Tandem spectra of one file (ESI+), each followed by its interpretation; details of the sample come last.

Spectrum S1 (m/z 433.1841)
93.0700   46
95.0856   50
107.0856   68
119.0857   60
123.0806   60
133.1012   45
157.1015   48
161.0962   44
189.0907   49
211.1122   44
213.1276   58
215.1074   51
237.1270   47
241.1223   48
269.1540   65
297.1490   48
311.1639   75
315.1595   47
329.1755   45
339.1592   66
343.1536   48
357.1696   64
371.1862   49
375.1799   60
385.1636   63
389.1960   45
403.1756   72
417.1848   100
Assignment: Ion formula probably C23H29O8+. This scan alone may not settle the call. Estimated probability 0.79. Retention 8.3 min.
Annotated peaks: 93.0700 C7H9+; 95.0856 C7H11+; 107.0856 C8H11+; 119.0857 C9H11+; 123.0806 C8H11O+; 133.1012 C10H13+; 157.1015 C12H13+; 161.0962 C11H13O+; 189.0907 C12H13O2+; 211.1122 C15H15O+; 213.1276 C15H17O+; 215.1074 C14H15O2+; 237.1270 C17H17O+ (C6H12O7 lost); 241.1223 C16H17O2+ (C7H12O6 lost); 269.1540 C18H21O2+ (C5H8O6 lost); 297.1490 C19H21O3+ (C4H8O5 lost); 311.1639 C20H23O3+ (C3H6O5 lost); 315.1595 C19H23O4+ (C4H6O4 lost); 329.1755 C20H25O4+ (C3H4O4 lost); 339.1592 C21H23O4+ (C2H6O4 lost); 343.1536 C20H23O5+ (C3H6O3 lost); 357.1696 C21H25O5+ (C2H4O3 lost); 371.1862 C22H27O5+ (CH2O3 lost); 375.1799 C21H27O6+ (C2H2O2 lost); 385.1636 C22H25O6+ (CH4O2 lost); 389.1960 C22H29O6+ (CO2 lost); 403.1756 C22H27O7+ (CH2O lost)
Structure candidates for C23H28O8 [M+H]+, most likely first: 0.22 COC(=O)C1=CCC23CCC(C(C)(C=CC=C(C)C(=O)O)OC2=O)C3(C(=O)OC)CC1; 0.08 COC(=O)C1c2ccoc2CC2C1C(OC(C)=O)C1OC3CC(C)(C)C1(O3)C2(C)C=O; 0.03 sethukarailide, C=C(C)C1CCC2(O)C(=O)OC(CC(C)=Cc3cc(C(=O)OC)c(o3)C1)C2OC(C)=O; 0.67 none of these

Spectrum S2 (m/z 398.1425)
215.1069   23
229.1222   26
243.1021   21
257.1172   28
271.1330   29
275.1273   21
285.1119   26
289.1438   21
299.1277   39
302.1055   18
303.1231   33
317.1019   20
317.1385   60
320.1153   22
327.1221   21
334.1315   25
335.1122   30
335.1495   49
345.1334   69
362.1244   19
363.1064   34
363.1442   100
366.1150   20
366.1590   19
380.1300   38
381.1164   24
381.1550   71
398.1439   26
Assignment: Composition C18H24NO9+; not identified further. Retention 4.6 min.

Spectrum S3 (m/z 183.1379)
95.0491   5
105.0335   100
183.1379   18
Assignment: Ion formula probably C11H19O2+. This scan alone may not settle the call. Much of the strong signal is not assigned to this ion. Retention 9.6 min.

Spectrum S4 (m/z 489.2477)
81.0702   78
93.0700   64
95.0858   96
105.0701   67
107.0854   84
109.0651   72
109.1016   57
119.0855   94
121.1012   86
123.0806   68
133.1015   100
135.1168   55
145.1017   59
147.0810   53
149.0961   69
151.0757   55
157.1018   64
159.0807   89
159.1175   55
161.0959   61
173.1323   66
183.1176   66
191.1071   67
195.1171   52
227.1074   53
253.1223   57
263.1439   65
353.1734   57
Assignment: Ion formula probably C27H37O8+. Estimated probability 0.66. Retention 9.5 min.
Annotated peaks: 81.0702 C6H9+; 93.0700 C7H9+; 95.0858 C7H11+; 105.0701 C8H9+; 107.0854 C8H11+; 109.0651 C7H9O+; 109.1016 C8H13+; 119.0855 C9H11+; 121.1012 C9H13+; 123.0806 C8H11O+; 133.1015 C10H13+; 135.1168 C10H15+; 145.1017 C11H13+; 147.0810 C10H11O+; 149.0961 C10H13O+; 151.0757 C9H11O2+; 157.1018 C12H13+; 159.0807 C11H11O+; 159.1175 C12H15+; 161.0959 C11H13O+; 173.1323 C13H17+; 183.1176 C14H15+; 191.1071 C12H15O2+; 195.1171 C15H15+; 227.1074 C15H15O2+; 253.1223 C17H17O2+; 263.1439 C19H19O+

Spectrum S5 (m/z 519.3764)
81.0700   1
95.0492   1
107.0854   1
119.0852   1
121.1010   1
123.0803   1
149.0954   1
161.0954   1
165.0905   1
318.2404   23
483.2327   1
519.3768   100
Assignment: Ion formula probably C28H52N2NaO5+. Another ion of the same compound would help confirm this. Estimated probability 0.90. Retention 10.2 min.
Annotated peaks: 81.0700 C6H9+; 95.0492 C6H7O+; 107.0854 C8H11+; 119.0852 C9H11+; 121.1010 C9H13+; 123.0803 C8H11O+; 149.0954 C10H13O+; 161.0954 C11H13O+; 165.0905 C10H13O2+; 318.2404 C18H33NNaO2+; 519.3768 C28H52N2NaO5+ (precursor)

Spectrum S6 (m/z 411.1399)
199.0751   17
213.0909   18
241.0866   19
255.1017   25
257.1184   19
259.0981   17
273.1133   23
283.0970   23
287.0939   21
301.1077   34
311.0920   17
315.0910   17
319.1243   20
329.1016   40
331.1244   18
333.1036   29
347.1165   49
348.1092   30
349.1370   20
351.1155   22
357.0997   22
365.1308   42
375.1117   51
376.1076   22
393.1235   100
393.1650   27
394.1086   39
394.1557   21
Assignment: No formula scored well. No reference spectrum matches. Retention 2.6 min.

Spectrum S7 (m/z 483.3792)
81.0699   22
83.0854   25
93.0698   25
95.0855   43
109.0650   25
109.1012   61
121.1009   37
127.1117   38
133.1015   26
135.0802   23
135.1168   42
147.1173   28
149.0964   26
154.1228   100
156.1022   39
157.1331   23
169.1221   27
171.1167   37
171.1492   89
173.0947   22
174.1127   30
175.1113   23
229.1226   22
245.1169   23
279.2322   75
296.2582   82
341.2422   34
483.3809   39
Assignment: Formula candidates: C27H51N2O5+ (96% of fragment height). Under C27H51N2O5+: main product ions: 296.2582 C18H34NO2+, 279.2322 C18H31O2+, 245.1169 C15H17O3+, 229.1226 C15H17O2+, 175.1113 C12H15O+, 174.1127 C8H16NO3+, 171.1492 C9H19N2O+, 171.1167 C13H15+, 169.1221 C10H17O2+, 157.1331 C8H17N2O+, 156.1022 C8H14NO2+, 154.1228 C9H16NO+, 149.0964 C10H13O+, 147.1173 C11H15+, 135.1168 C10H15+, 135.0802 C9H11O+, 133.1015 C10H13+, 127.1117 C8H15O+, 121.1009 C9H13+, 109.1012 C8H13+, 109.0650 C7H9O+, 95.0855 C7H11+, 93.0698 C7H9+, 83.0854 C6H11+, 81.0699 C6H9+. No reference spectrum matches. Retention 10.0 min.

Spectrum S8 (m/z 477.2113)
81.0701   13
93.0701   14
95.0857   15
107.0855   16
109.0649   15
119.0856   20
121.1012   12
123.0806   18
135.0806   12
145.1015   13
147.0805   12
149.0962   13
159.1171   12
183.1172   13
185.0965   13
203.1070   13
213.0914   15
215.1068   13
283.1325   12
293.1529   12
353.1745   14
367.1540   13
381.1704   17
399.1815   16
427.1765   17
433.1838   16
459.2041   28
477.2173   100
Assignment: Ion formula probably C25H33O9+. Estimated probability 0.81. Retention 7.2 min.
Annotated peaks: 81.0701 C6H9+; 93.0701 C7H9+; 95.0857 C7H11+; 107.0855 C8H11+; 109.0649 C7H9O+; 119.0856 C9H11+; 121.1012 C9H13+; 123.0806 C8H11O+; 135.0806 C9H11O+; 145.1015 C11H13+; 147.0805 C10H11O+; 149.0962 C10H13O+; 159.1171 C12H15+; 183.1172 C14H15+; 185.0965 C13H13O+; 203.1070 C13H15O2+; 213.0914 C14H13O2+; 215.1068 C14H15O2+; 283.1325 C18H19O3+ (C7H14O6 lost); 293.1529 C20H21O2+ (C5H12O7 lost); 353.1745 C22H25O4+ (C3H8O5 lost); 367.1540 C22H23O5+ (C3H10O4 lost); 381.1704 C23H25O5+ (C2H8O4 lost); 477.2173 C25H33O9+ (precursor)

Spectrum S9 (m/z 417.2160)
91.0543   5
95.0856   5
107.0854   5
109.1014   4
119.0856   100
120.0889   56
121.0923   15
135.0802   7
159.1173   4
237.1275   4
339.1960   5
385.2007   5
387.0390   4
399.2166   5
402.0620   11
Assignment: By mass alone: 135.0802 C9H11O+, 119.0856 C9H11+, 107.0854 C8H11+, 95.0856 C7H11+, 91.0543 C7H7+. No formula scored well. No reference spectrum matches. Retention 9.7 min.

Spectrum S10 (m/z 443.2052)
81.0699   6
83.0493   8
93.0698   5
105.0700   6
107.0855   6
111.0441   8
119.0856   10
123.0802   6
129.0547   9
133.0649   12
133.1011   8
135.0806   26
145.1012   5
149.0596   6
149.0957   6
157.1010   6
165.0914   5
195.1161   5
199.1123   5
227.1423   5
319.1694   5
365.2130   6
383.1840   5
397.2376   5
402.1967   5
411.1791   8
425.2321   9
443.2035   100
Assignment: Ion formula probably C23H32NaO7+. Another ion of the same compound would help confirm this. Estimated probability 0.60. Retention 9.4 min.
Annotated peaks: 81.0699 C6H9+; 83.0493 C5H7O+; 93.0698 C7H9+; 105.0700 C8H9+; 107.0855 C8H11+; 111.0441 C6H7O2+; 119.0856 C9H11+; 123.0802 C8H11O+; 129.0547 C6H9O3+; 133.0649 C9H9O+; 133.1011 C10H13+; 135.0806 C9H11O+; 145.1012 C11H13+; 149.0596 C9H9O2+; 149.0957 C10H13O+; 157.1010 C12H13+; 165.0914 C10H13O2+; 195.1161 C15H15+; 199.1123 C14H15O+; 227.1423 C16H19O+; 319.1694 C22H23O2+ (CH9NaO5 lost); 383.1840 C21H28NaO5+ (C2H4O2 lost); 443.2035 C23H32NaO7+ (precursor)

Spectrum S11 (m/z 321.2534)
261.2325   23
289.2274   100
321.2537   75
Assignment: Likely formula C19H32N2O2 ([M+H]+, ion C19H33N2O2+). Estimated probability 0.82. Retention 10.0 min.
Annotated peaks: 261.2325 C17H29N2+ (C2H4O2 lost); 289.2274 C18H29N2O+ (CH4O lost); 321.2537 C19H33N2O2+ (precursor)

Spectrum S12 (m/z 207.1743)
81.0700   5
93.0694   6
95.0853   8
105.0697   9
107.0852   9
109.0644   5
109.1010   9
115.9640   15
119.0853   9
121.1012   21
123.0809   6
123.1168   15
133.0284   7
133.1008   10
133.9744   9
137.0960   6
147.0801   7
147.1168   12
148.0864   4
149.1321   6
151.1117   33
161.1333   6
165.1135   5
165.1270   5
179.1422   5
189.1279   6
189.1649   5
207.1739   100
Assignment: Likely formula C14H22O ([M+H]+, ion C14H23O+). Estimated probability 0.80. Retention 10.1 min.
Annotated peaks: 81.0700 C6H9+ (C8H14O lost); 93.0694 C7H9+ (C7H14O lost); 95.0853 C7H11+ (C7H12O lost); 105.0697 C8H9+ (C6H14O lost); 107.0852 C8H11+ (C6H12O lost); 109.0644 C7H9O+ (C7H14 lost); 109.1010 C8H13+ (C6H10O lost); 119.0853 C9H11+ (C5H12O lost); 121.1012 C9H13+ (C5H10O lost); 123.0809 C8H11O+ (C6H12 lost); 123.1168 C9H15+ (C5H8O lost); 133.1008 C10H13+ (C4H10O lost); 137.0960 C9H13O+ (C5H10 lost); 147.1168 C11H15+ (C3H8O lost); 149.1321 C11H17+ (C3H6O lost); 151.1117 C10H15O+ (C4H8 lost); 161.1333 C12H17+ (C2H6O lost); 165.1270 C11H17O+ (C3H6 lost); 179.1422 C12H19O+ (C2H4 lost); 207.1739 C14H23O+ (precursor)

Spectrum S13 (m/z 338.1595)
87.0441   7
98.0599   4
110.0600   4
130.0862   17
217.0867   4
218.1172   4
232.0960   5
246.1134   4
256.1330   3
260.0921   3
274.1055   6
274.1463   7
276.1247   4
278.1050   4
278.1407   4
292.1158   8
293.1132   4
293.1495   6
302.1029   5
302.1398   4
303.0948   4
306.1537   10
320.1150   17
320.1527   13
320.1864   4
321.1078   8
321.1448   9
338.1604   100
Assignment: Ion formula probably C17H24NO6+. Retention 2.8 min.

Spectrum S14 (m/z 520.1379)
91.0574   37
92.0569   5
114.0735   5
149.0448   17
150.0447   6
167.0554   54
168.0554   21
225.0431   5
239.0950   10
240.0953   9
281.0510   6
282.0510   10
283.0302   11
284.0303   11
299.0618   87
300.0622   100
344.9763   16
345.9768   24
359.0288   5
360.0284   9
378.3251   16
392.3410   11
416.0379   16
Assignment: Reads as siloxane background ion. Estimated probability 0.95. Retention 12.2 min.

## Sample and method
Source given for the study: environmental samples
Instrument: Q Exactive
Study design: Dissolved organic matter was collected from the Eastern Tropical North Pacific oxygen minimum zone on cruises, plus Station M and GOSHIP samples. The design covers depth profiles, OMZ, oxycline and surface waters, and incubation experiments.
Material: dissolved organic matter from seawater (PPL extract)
Extract: solid phase extraction (PPL), methanol
Method: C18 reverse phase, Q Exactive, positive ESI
Title: Lab ETNP 2017 and 2018
Keywords: DOM, marine metabolomes
Repository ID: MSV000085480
